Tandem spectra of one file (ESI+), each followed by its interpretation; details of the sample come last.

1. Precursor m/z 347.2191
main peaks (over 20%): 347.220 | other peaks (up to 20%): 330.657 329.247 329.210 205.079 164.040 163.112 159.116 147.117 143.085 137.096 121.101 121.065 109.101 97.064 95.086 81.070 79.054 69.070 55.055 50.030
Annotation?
The ion is C19H32NaO4+. Another ion of the same compound would help confirm this. Estimated probability 0.93. RT 5.1 min.
Peaks:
  347.220 precursor
  163.112 C11H15O+
  159.116 C12H15+
  147.117 C11H15+
  143.085 C11H11+
  137.096 C9H13O+
  121.101 C9H13+
  121.065 C8H9O+
  109.101 C8H13+
  97.064 C6H9O+
  95.086 C7H11+
  81.070 C6H9+
  79.054 C6H7+
  69.070 C5H9+
  55.055 C4H7+

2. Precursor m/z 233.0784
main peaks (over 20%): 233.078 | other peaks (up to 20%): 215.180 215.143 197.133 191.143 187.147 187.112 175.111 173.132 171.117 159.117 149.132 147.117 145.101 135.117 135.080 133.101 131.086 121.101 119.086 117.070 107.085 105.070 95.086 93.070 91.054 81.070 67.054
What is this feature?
Best ion formula, uncertain: C11H14NaO4+. Estimated probability 0.61. RT 5.1 min.
Peaks:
  233.078 precursor
  135.080 C9H11O+
  131.086 C10H11+
  121.101 C9H13+
  119.086 C9H11+
  117.070 C9H9+
  107.085 C8H11+
  105.070 C8H9+
  95.086 C7H11+
  93.070 C7H9+
  91.054 C7H7+
  81.070 C6H9+
  67.054 C5H7+

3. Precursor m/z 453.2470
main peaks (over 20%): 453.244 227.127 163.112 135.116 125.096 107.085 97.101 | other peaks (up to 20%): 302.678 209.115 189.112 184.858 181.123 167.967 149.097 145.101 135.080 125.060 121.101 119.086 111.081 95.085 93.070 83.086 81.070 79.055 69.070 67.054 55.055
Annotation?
Possibly a dimer of the ion at 227.127. Low-mass fragments fit 163.112 C11H15O+, 145.101 C11H13+, 135.116 C10H15+, 135.080 C9H11O+, 125.096 C8H13O+, 125.060 C7H9O2+, 121.101 C9H13+, 119.086 C9H11+, 111.081 C7H11O+, 107.085 C8H11+, 97.101 C7H13+, 95.085 C7H11+, 93.070 C7H9+, 83.086 C6H11+, 81.070 C6H9+, 79.055 C6H7+, 69.070 C5H9+, 67.054 C5H7+, 55.055 C4H7+. Formula candidates: C24H37O8+ 0.30. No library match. RT 5.1 min.

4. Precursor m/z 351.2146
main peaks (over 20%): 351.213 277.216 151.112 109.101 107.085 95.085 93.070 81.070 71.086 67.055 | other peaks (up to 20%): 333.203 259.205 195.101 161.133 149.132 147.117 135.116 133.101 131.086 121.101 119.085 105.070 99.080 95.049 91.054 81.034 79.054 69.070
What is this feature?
Likely formula C18H32O5 ([M+Na]+, ion C18H32NaO5+). Likely class: Fatty Acyls. This scan alone may not settle the call. Estimated probability 0.88. RT 5.1 min.
Peaks:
  351.213 precursor
  333.203 C18H30NaO4+
  277.216 C18H29O2+
  259.205 C18H27O+
  195.101 C11H15O3+
  161.133 C12H17+
  151.112 C10H15O+
  149.132 C11H17+
  147.117 C11H15+
  135.116 C10H15+
  133.101 C10H13+
  131.086 C10H11+
  121.101 C9H13+
  119.085 C9H11+
  109.101 C8H13+
  107.085 C8H11+
  105.070 C8H9+
  99.080 C6H11O+
  95.085 C7H11+
  95.049 C6H7O+
  93.070 C7H9+
  91.054 C7H7+
  81.070 C6H9+
  81.034 C5H5O+
  79.054 C6H7+
  71.086 C5H11+
  69.070 C5H9+
  67.055 C5H7+

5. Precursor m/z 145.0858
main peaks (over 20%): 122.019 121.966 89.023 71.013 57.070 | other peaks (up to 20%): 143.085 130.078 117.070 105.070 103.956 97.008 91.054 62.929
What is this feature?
Likely formula C7H12O3 ([M+H]+, ion C7H13O3+). Estimated probability 0.84. RT 5.1 min.
Chance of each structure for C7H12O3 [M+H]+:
  butyl 3-oxopropanoate, CCCCOC(=O)CC=O: 0.18
  none of these: 0.82
Peaks:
  89.023 C3H5O3+
  71.013 C3H3O2+
  57.070 C4H9+

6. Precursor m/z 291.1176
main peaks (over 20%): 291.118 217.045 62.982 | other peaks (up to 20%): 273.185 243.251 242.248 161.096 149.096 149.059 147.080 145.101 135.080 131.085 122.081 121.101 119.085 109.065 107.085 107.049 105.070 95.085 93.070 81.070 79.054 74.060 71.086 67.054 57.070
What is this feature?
Low-mass fragments fit 149.096 C10H13O+, 145.101 C11H13+, 135.080 C9H11O+, 131.085 C10H11+, 122.081 C4H12NO3+, 121.101 C9H13+, 119.085 C9H11+, 109.065 C7H9O+, 107.085 C8H11+, 107.049 C7H7O+, 105.070 C8H9+, 95.085 C7H11+, 93.070 C7H9+, 81.070 C6H9+, 79.054 C6H7+, 74.060 C3H8NO+, 71.086 C5H11+, 67.054 C5H7+, 57.070 C4H9+. No formula scored well. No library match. RT 5.1 min.

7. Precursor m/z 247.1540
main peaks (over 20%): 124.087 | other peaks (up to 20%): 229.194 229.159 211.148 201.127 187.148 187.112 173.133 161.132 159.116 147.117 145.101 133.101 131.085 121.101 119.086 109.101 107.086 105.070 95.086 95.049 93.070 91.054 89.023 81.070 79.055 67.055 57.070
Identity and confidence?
The ion is C12H23O5+. This scan alone may not settle the call. RT 5.1 min.

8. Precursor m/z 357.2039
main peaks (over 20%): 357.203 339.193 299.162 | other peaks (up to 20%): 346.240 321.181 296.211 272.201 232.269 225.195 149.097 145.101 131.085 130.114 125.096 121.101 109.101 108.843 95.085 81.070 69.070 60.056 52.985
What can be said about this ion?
Best ion formula, uncertain: C20H30NaO4+. Estimated probability 0.61. RT 5.1 min.
Peaks:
  357.203 precursor
  339.193 C20H28NaO3+
  299.162 C17H24NaO3+
  296.211 C19H29NaO+•
  149.097 C10H13O+
  145.101 C11H13+
  131.085 C10H11+
  125.096 C8H13O+
  121.101 C9H13+
  109.101 C8H13+
  95.085 C7H11+
  81.070 C6H9+
  69.070 C5H9+

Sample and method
Source given for the study: environmental samples
Acquired on: Q Exactive
Sample: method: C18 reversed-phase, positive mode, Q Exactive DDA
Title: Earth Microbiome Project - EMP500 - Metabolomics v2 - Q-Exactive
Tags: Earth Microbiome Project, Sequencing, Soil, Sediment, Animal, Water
